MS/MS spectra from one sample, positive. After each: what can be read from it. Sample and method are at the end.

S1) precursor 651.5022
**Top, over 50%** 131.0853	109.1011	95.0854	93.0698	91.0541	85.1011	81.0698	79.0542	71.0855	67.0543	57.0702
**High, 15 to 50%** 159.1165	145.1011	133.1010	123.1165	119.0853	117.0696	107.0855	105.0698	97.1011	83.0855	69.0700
Candidate ion formulas, none certain: C35H71O10+, score 0.53. Top candidate: [M+H]+ of C35H70O10. Assuming C35H71O10+: assigned ions: 159.1165 C12H15+, 145.1011 C11H13+, 133.1010 C10H13+, 131.0853 C10H11+, 123.1165 C9H15+, 119.0853 C9H11+, 117.0696 C9H9+, 109.1011 C8H13+, 107.0855 C8H11+, 105.0698 C8H9+, 97.1011 C7H13+, 95.0854 C7H11+, 93.0698 C7H9+, 91.0541 C7H7+, 85.1011 C6H13+, 83.0855 C6H11+, 81.0698 C6H9+, 79.0542 C6H7+, 71.0855 C5H11+, 69.0700 C5H9+, 67.0543 C5H7+, 57.0702 C4H9+. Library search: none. The spectrum may be mixed. tR 989 s. Collision energy 27.5.

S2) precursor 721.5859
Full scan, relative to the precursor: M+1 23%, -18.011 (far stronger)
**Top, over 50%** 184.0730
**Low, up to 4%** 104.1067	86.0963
C39H82N2O7P+; most likely C39H81N2O7P as [M+H]+. No structure assigned. (p = 0.84). tR 991 s. Collision energy 27.5.

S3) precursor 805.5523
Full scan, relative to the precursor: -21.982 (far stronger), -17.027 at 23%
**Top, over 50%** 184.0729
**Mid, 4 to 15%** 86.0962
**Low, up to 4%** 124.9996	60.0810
Likely the lipid PC 38:7 (C46H78NO8P, [M+H]+). What was isolated is the M+1 isotope of that ion. (p = 0.85). tR 992 s. Collision energy 27.5.

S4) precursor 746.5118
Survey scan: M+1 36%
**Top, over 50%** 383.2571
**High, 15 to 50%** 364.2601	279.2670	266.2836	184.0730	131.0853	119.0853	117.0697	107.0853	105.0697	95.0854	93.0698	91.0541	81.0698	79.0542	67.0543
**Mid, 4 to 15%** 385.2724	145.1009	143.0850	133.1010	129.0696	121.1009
Best ion formula, uncertain: C43H73NO7P+. (p = 0.71). tR 994 s. Collision energy 27.5.
Peak assignments: 67.0543 = C5H7+; 79.0542 = C6H7+; 81.0698 = C6H9+; 91.0541 = C7H7+; 93.0698 = C7H9+; 95.0854 = C7H11+; 105.0697 = C8H9+; 107.0853 = C8H11+; 117.0697 = C9H9+; 119.0853 = C9H11+; 121.1009 = C9H13+; 129.0696 = C10H9+; 131.0853 = C10H11+; 133.1010 = C10H13+; 143.0850 = C11H11+; 145.1009 = C11H13+; 266.2836 = C18H36N+; 279.2670 = C19H35O+; 364.2601 = C18H39NO4P+; 383.2571 = C25H35O3+; 385.2724 = C25H37O3+

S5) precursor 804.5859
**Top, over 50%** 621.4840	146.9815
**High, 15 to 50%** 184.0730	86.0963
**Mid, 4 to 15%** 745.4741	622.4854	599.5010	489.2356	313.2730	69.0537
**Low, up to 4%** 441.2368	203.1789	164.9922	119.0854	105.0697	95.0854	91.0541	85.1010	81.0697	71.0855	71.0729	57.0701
C47H83NO7P+; most likely C47H82NO7P as [M+H]+. No structure assigned. Class: Glycerophospholipids. This scan alone may not settle the call. (p = 0.88) The spectrum may be mixed. tR 995 s. Collision energy 27.5.
Peak assignments: 86.0963 = C5H12N+; 313.2730 = C19H37O3+; 599.5010 = C39H67O4+; 621.4840 = C34H70O7P+

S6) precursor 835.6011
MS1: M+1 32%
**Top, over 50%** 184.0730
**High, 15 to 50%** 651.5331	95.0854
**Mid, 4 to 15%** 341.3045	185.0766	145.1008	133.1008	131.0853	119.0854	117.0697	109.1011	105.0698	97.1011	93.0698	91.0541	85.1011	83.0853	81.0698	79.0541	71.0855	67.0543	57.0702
Likely the lipid PC 40:6 (C48H84NO8P, [M+H]+). What was isolated is the M+1 isotope of that ion. (p = 0.77). tR 996 s. Collision energy 27.5.

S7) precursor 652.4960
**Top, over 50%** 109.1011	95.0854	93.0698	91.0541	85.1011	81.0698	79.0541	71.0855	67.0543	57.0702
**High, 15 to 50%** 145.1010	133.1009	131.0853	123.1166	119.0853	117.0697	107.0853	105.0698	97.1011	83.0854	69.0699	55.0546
Fragments with one fitting formula: 145.1010 C11H13+, 133.1009 C10H13+, 131.0853 C10H11+, 123.1166 C9H15+, 119.0853 C9H11+, 117.0697 C9H9+, 109.1011 C8H13+, 107.0853 C8H11+, 105.0698 C8H9+, 97.1011 C7H13+, 95.0854 C7H11+, 93.0698 C7H9+, 91.0541 C7H7+, 85.1011 C6H13+, 83.0854 C6H11+, 81.0698 C6H9+, 79.0541 C6H7+, 71.0855 C5H11+, 69.0699 C5H9+, 67.0543 C5H7+, 57.0702 C4H9+, 55.0546 C4H7+. Often a marker: 91.0541 (benzyl or tropylium); isomers are possible. Candidate ion formulas, none certain: C38H70NO5S+, score 0.10. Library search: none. The spectrum may be mixed. tR 996 s. Collision energy 27.5.

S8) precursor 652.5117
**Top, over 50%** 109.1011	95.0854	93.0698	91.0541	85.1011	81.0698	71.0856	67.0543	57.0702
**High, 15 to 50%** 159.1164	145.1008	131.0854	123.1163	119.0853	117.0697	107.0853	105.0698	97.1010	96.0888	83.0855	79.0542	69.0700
Fragments with one fitting formula: 159.1164 C12H15+, 145.1008 C11H13+, 131.0854 C10H11+, 123.1163 C9H15+, 119.0853 C9H11+, 117.0697 C9H9+, 109.1011 C8H13+, 107.0853 C8H11+, 105.0698 C8H9+, 97.1010 C7H13+, 95.0854 C7H11+, 93.0698 C7H9+, 91.0541 C7H7+, 85.1011 C6H13+, 83.0855 C6H11+, 81.0698 C6H9+, 79.0542 C6H7+, 71.0856 C5H11+, 69.0700 C5H9+, 67.0543 C5H7+, 57.0702 C4H9+. Often a marker: 91.0541 (benzyl or tropylium); isomers are possible. Candidate ion formulas, none certain: C38H70NO7+, score 0.44. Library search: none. The spectrum may be mixed. tR 998 s. Collision energy 27.5.

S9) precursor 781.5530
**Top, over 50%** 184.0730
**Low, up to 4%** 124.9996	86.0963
[M+H]+ of PC 36:5, C44H78NO8P. What was isolated is the M+1 isotope of that ion. (p = 0.90) The spectrum may be mixed. tR 999 s. Collision energy 27.5.

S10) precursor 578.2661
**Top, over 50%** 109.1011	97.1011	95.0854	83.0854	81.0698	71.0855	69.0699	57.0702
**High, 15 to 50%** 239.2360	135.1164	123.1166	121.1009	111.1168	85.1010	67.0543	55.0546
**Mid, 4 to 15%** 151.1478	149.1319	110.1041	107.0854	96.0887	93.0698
Fragments with one fitting formula: 151.1478 C11H19+, 149.1319 C11H17+, 135.1164 C10H15+, 123.1166 C9H15+, 121.1009 C9H13+, 111.1168 C8H15+, 109.1011 C8H13+, 107.0854 C8H11+, 97.1011 C7H13+, 95.0854 C7H11+, 93.0698 C7H9+, 85.1010 C6H13+, 83.0854 C6H11+, 81.0698 C6H9+, 71.0855 C5H11+, 69.0699 C5H9+, 67.0543 C5H7+, 57.0702 C4H9+, 55.0546 C4H7+. No formula scored well. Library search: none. The spectrum may be mixed. tR 999 s. Collision energy 27.5.

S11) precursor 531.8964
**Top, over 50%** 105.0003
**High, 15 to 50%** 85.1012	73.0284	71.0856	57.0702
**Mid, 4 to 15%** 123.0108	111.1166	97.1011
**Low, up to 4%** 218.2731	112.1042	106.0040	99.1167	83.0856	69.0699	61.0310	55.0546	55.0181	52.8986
Fragments with one fitting formula: 97.1011 C7H13+, 85.1012 C6H13+, 73.0284 C3H5O2+, 71.0856 C5H11+, 57.0702 C4H9+. No formula scored well. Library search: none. tR 1000 s. Collision energy 27.5.

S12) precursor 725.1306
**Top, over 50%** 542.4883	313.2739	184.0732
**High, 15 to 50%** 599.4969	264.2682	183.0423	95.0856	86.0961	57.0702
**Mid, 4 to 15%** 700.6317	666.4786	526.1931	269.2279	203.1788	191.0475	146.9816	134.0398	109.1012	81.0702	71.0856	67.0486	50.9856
Fragments with one fitting formula: 109.1012 C8H13+, 95.0856 C7H11+, 86.0961 C5H12N+, 81.0702 C6H9+, 71.0856 C5H11+, 57.0702 C4H9+. No formula scored well. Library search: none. tR 1000 s. Collision energy 27.5.

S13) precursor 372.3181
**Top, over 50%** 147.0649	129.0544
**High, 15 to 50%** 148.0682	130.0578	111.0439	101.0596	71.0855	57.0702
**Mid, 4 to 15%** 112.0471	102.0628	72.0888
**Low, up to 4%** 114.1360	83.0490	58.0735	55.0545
Likely Di(2-ethylhexyl) adipate, CCCCC(CC)COC(=O)CCCCC(=O)OCC(CC)CCCC (C22H42O4, [M+H]+). Class: Fatty Acyls. What was isolated is the M+1 isotope of that ion. (p = 0.83). tR 1001 s. Collision energy 27.5.

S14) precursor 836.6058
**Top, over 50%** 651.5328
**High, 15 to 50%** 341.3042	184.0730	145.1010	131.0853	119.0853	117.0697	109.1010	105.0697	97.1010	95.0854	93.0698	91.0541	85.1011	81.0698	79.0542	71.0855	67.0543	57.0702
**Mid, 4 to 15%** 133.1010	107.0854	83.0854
Fragments with one fitting formula: 145.1010 C11H13+, 133.1010 C10H13+, 131.0853 C10H11+, 119.0853 C9H11+, 117.0697 C9H9+, 109.1010 C8H13+, 107.0854 C8H11+, 105.0697 C8H9+, 97.1010 C7H13+, 95.0854 C7H11+, 93.0698 C7H9+, 91.0541 C7H7+, 85.1011 C6H13+, 83.0854 C6H11+, 81.0698 C6H9+, 79.0542 C6H7+, 71.0855 C5H11+, 67.0543 C5H7+, 57.0702 C4H9+. Often a marker: 91.0541 (benzyl or tropylium); isomers are possible. No formula scored well. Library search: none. The spectrum may be mixed. tR 1001 s. Collision energy 27.5.

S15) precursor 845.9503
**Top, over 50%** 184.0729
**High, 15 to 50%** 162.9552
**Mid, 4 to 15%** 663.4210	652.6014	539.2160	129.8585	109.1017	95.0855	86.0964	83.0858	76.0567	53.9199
Fragments with one fitting formula: 95.0855 C7H11+, 86.0964 C5H12N+, 83.0858 C6H11+. No formula scored well. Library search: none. tR 1002 s. Collision energy 27.5.

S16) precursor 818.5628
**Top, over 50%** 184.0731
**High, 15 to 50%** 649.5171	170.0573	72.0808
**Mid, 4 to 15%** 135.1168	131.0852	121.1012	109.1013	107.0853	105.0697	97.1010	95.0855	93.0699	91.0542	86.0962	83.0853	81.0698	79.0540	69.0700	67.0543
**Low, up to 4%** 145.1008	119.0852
Best ion formula, uncertain: C45H82NNaO8P+. Another ion of the same compound would help confirm this. (p = 0.77). tR 1002 s. Collision energy 27.5.
Peak assignments: 67.0543 = C5H7+; 69.0700 = C5H9+; 72.0808 = C4H10N+; 79.0540 = C6H7+; 81.0698 = C6H9+; 83.0853 = C6H11+; 86.0962 = C5H12N+; 91.0542 = C7H7+; 93.0699 = C7H9+; 95.0855 = C7H11+; 97.1010 = C7H13+; 105.0697 = C8H9+; 107.0853 = C8H11+; 109.1013 = C8H13+; 121.1012 = C9H13+; 131.0852 = C10H11+; 135.1168 = C10H15+

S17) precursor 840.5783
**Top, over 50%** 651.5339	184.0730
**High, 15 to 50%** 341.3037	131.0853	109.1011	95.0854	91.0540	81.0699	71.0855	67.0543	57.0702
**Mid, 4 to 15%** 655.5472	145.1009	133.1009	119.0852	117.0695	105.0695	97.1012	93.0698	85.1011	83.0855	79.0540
Fragments with one fitting formula: 145.1009 C11H13+, 133.1009 C10H13+, 131.0853 C10H11+, 119.0852 C9H11+, 117.0695 C9H9+, 109.1011 C8H13+, 105.0695 C8H9+, 97.1012 C7H13+, 95.0854 C7H11+, 93.0698 C7H9+, 91.0540 C7H7+, 85.1011 C6H13+, 83.0855 C6H11+, 81.0699 C6H9+, 79.0540 C6H7+, 71.0855 C5H11+, 67.0543 C5H7+, 57.0702 C4H9+. Often a marker: 91.0540 (benzyl or tropylium); isomers are possible. No formula scored well. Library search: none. tR 1003 s. Collision energy 27.5.

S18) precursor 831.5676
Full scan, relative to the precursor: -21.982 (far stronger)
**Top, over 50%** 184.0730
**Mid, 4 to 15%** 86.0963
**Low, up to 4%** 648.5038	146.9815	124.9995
Best ion formula, uncertain: C46H82NNaO8P+. Class: Glycerophospholipids. What was isolated is the M+1 isotope of that ion. (p = 0.89). tR 1004 s. Collision energy 27.5.

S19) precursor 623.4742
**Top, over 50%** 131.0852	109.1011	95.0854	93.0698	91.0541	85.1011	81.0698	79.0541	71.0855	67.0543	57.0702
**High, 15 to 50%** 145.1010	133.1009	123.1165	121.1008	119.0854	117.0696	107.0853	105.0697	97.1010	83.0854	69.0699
Fragments with one fitting formula: 145.1010 C11H13+, 133.1009 C10H13+, 131.0852 C10H11+, 123.1165 C9H15+, 121.1008 C9H13+, 119.0854 C9H11+, 117.0696 C9H9+, 109.1011 C8H13+, 107.0853 C8H11+, 105.0697 C8H9+, 97.1010 C7H13+, 95.0854 C7H11+, 93.0698 C7H9+, 91.0541 C7H7+, 85.1011 C6H13+, 83.0854 C6H11+, 81.0698 C6H9+, 79.0541 C6H7+, 71.0855 C5H11+, 69.0699 C5H9+, 67.0543 C5H7+, 57.0702 C4H9+. Often a marker: 91.0541 (benzyl or tropylium); isomers are possible. No formula scored well. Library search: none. The spectrum may be mixed. tR 1005 s. Collision energy 27.5.

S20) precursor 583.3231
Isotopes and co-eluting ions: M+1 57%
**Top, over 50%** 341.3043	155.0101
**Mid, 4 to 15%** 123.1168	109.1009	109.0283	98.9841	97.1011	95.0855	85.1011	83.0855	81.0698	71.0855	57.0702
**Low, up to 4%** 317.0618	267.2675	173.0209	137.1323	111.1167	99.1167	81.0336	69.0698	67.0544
Likely the lipid LPI 18:0 (C27H53O12P, [M+H-H2O]+). (p = 0.87). tR 1006 s. Collision energy 27.5.
Peak assignments: 57.0702 = C4H9+; 71.0855 = C5H11+; 81.0698 = C6H9+; 83.0855 = C6H11+; 85.1011 = C6H13+; 95.0855 = C7H11+; 97.1011 = C7H13+; 98.9841 = H4O4P+; 109.0283 = C6H5O2+; 109.1009 = C8H13+; 123.1168 = C9H15+; 155.0101 = C3H8O5P+; 341.3043 = C21H41O3+

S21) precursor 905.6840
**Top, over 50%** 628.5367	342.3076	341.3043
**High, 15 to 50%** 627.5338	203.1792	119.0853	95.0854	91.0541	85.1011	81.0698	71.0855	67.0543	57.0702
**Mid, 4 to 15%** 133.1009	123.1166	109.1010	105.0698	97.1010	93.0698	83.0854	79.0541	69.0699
Fragments with one fitting formula: 133.1009 C10H13+, 123.1166 C9H15+, 119.0853 C9H11+, 109.1010 C8H13+, 105.0698 C8H9+, 97.1010 C7H13+, 95.0854 C7H11+, 93.0698 C7H9+, 91.0541 C7H7+, 85.1011 C6H13+, 83.0854 C6H11+, 81.0698 C6H9+, 79.0541 C6H7+, 71.0855 C5H11+, 69.0699 C5H9+, 67.0543 C5H7+, 57.0702 C4H9+. Often a marker: 91.0541 (benzyl or tropylium); isomers are possible. No formula scored well. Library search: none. The spectrum may be mixed. tR 1006 s. Collision energy 27.5.

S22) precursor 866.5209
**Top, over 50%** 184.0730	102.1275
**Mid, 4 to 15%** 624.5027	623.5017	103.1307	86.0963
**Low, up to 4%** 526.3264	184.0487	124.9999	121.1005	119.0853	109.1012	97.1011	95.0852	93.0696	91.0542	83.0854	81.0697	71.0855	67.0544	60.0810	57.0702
Fragments with one fitting formula: 102.1275 C6H16N+, 86.0963 C5H12N+. No formula scored well. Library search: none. tR 1006 s. Collision energy 27.5.

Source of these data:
Acquired on: Thermo Q Exactive Orbitrap
Run details: method: positive mode; run type: pooled QC; genotype: WT; treatment: Control Diet; sample source: Heart; chromatography: Reversed phase; Imtakt Cadenza CD-C18 (150 x 2.1mm, 3um)
Dataset: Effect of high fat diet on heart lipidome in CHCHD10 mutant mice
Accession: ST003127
